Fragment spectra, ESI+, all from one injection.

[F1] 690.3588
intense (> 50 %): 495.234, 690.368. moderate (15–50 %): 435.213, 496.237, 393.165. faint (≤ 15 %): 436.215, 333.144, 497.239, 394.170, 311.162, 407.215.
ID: Ion formula probably C38H53NNaO9+. This ion alone may not settle the call. (p = 0.84). RT = 722 s

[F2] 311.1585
intense (> 50 %): 293.158, 265.155 [C17H22NaO+ (CH2O2 lost)]. moderate (15–50 %): 223.108 [C14H16NaO+ (C4H8O2 lost)], 201.090, 187.108 [C11H16NaO+ (C7H8O2 lost)], 209.095, 295.169, 159.116, 283.166 [C17H24NaO2+ (CO lost)], 107.047 [C5H8NaO+], 217.083, 209.125, 208.089, 109.100, 123.046, 147.086, 133.065 [C9H9O+ (C9H15NaO2 lost)], 203.094.
ID: Ion formula probably C18H24NaO3+. May be an in-source fragment. (p = 0.65). RT = 723 s

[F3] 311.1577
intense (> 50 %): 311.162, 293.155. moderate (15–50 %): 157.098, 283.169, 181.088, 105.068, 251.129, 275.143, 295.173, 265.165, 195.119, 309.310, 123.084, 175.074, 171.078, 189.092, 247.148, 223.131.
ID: Ion formula probably C18H24NaO3+. May be an in-source fragment. RT = 724 s

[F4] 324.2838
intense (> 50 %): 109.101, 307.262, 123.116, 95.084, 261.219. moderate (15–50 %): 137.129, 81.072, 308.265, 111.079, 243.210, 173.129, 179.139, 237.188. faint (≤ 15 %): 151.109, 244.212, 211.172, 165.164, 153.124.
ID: No confident formula. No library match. RT = 728 s

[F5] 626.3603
intense (> 50 %): 295.167 [C20H23O2+], 267.173 [C19H23O+]. moderate (15–50 %): 313.177 [C20H25O3+], 177.126 [C12H17O+], 277.156 [C20H21O+], 355.188 [C22H27O4+], 296.171, 337.178 [C22H25O3+], 249.162 [C19H21+]. faint (≤ 15 %): 268.179, 225.127 [C16H17O+], 107.049 [C7H7O+], 227.108 [C15H15O2+], 309.181 [C21H25O2+], 239.177 [C18H23+], 253.123 [C17H17O2+], 278.158, 237.130 [C17H17O+].
ID: Ion formula probably C36H52NO8+. A better scan would help confirm this. (p = 0.71). RT = 730 s

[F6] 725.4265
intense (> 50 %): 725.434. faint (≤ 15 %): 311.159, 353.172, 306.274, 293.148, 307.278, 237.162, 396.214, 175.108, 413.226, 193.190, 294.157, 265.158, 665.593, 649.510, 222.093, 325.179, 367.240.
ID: No confident formula. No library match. RT = 737 s

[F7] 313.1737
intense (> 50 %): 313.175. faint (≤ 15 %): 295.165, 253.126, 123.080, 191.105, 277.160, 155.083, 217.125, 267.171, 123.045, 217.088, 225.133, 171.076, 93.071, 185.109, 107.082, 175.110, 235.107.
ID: Losses from the precursor: H2O to 295.165. By mass alone: 93.071 C7H9+. No confident formula. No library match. RT = 740 s

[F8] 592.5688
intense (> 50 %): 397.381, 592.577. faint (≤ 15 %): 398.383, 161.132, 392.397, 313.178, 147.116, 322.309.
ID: Formula candidates: C38H74NO3+, score 0.35. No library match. RT = 740 s

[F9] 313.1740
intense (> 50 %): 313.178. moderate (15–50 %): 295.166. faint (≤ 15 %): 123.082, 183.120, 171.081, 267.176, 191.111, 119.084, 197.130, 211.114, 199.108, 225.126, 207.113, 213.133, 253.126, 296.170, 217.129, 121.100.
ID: By mass alone: 123.082 C8H11O+. No confident formula. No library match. RT = 741 s

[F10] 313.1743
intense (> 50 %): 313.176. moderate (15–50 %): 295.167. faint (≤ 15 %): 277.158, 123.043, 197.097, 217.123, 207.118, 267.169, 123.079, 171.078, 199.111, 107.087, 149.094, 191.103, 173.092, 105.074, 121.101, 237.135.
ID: Losses from the precursor: CH2O2 to 267.169. By mass alone: 107.087 C8H11+. No confident formula. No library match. RT = 742 s

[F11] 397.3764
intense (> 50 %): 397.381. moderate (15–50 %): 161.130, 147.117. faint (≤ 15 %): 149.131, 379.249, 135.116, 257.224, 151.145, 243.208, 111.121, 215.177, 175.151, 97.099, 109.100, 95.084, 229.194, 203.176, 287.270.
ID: Formula candidates: C24H49N2O2+, score 0.10. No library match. RT = 742 s

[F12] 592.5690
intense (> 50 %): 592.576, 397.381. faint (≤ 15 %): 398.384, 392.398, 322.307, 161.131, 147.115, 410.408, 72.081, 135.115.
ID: Formula candidates: C38H74NO3+, score 0.36. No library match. RT = 743 s

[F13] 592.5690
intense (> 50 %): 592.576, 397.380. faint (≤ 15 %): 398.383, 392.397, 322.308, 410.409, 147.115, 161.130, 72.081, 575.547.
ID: By mass alone: 72.081 C4H10N+. Formula candidates: C38H74NO3+, score 0.36. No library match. RT = 743 s

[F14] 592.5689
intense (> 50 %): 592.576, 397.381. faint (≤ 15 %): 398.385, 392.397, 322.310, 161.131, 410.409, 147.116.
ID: Formula candidates: C38H74NO3+, score 0.38. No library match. RT = 744 s

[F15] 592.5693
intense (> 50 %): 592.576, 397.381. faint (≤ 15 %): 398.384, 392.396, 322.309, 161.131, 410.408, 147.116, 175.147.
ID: Formula candidates: C38H74NO3+, score 0.36. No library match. RT = 745 s

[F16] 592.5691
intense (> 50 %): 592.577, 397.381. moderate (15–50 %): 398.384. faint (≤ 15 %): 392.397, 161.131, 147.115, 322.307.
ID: Formula candidates: C38H74NO3+, score 0.36. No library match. RT = 745 s

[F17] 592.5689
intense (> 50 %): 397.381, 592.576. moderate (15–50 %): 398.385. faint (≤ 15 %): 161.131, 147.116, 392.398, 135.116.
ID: Formula candidates: C38H74NO3+, score 0.44. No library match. RT = 746 s

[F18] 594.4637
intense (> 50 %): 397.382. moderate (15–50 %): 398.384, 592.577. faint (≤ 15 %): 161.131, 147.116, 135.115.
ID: Tentatively Stigmasterol glucoside, CCC(C=CC(C)C1CCC2C3CC=C4CC(OC5OC(CO)C(O)C(O)C5O)CCC4(C)C3CCC12C)C(C)C or a related isomer (C35H58O6, [M+NH4]+). The selected precursor is its M+2 isotope peak. (p = 0.67). RT = 747 s

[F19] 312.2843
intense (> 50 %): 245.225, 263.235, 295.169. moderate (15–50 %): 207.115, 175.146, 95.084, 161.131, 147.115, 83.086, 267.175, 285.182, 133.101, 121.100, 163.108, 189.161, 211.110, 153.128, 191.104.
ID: By mass alone: 83.086 C6H11+. No confident formula. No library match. RT = 748 s

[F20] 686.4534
intense (> 50 %): 445.184 [C24H29O8+]. moderate (15–50 %): 501.249 [C28H37O8+ (C12H27N lost)], 686.461 [precursor], 279.122 [C15H19O5+], 446.188, 557.310 [C32H45O8+ (C8H19N lost)]. faint (≤ 15 %): 502.248 [C27H36NO8+ (C13H28 lost)], 335.184 [C19H27O5+], 311.161 [C20H23O3+], 219.172 [C15H23O+], 558.315, 280.125, 447.190.
ID: Ion formula probably C40H64NO8+. (p = 0.61). RT = 748 s.
Ranked candidates for C40H60O8 [M+NH4]+: 0.20 CC(C)(C)c1cc(CCC(=O)OCC2(COC(=O)CCc3cc(C(C)(C)C)c(O)c(C(C)(C)C)c3)COCOC2)cc(C(C)(C)C)c1O (in silico) | 0.80 none of these

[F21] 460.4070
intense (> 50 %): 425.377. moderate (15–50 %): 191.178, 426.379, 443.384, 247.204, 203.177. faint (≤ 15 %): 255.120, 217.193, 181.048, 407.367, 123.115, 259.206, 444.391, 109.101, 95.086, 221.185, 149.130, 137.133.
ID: By mass alone: 95.086 C7H11+. Formula candidates: C25H54N3O4+, score 0.10. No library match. RT = 749 s

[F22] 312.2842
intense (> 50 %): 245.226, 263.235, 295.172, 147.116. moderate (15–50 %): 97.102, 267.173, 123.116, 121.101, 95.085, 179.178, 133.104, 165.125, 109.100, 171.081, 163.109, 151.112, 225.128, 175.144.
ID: By mass alone: 97.102 C7H13+. No confident formula. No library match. RT = 749 s

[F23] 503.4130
intense (> 50 %): 425.375 [C30H49O+ (C2H6O3 lost)]. moderate (15–50 %): 426.380, 191.177 [C14H23+]. faint (≤ 15 %): 443.391 [C30H51O2+ (C2H4O2 lost)], 203.177 [C15H23+], 465.370, 503.420, 247.202, 427.386, 407.359, 217.192, 241.106, 189.161, 425.438, 221.187, 242.105, 408.373, 127.110 [C8H15O+].
ID: Ion formula probably C32H55O4+. This ion alone may not settle the call. (p = 0.53). RT = 753 s

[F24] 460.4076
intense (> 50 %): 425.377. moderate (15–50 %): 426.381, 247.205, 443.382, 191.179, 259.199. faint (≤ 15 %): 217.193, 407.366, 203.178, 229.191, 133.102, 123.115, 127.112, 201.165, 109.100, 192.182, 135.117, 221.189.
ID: Losses from the precursor: NH3 to 443.382. Formula candidates: C25H54N3O4+, score 0.13. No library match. RT = 755 s

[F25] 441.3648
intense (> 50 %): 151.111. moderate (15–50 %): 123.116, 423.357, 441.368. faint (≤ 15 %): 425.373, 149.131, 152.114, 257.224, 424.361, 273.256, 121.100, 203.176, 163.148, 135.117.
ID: Losses from the precursor: H2O to 423.357. Formula candidates: C25H49N2O4+, score 0.80. If right, neutral C25H48N2O4, [M+H]+. Under C25H49N2O4+: peaks explained: 423.357 C25H47N2O3+, 273.256 C15H33N2O2+, 257.224 C14H29N2O2+, 203.176 C10H23N2O2+, 163.148 C12H19+, 151.111 C10H15O+, 149.131 C11H17+, 135.117 C10H15+, 123.116 C9H15+, 121.100 C9H13+. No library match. RT = 756 s

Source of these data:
Sample origin: Euphorbia lathyris
Instrument: Maxis II q-TOF
Preparation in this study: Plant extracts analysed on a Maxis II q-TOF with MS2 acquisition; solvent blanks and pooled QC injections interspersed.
Material: stem
Data set: Various plant parts
MassIVE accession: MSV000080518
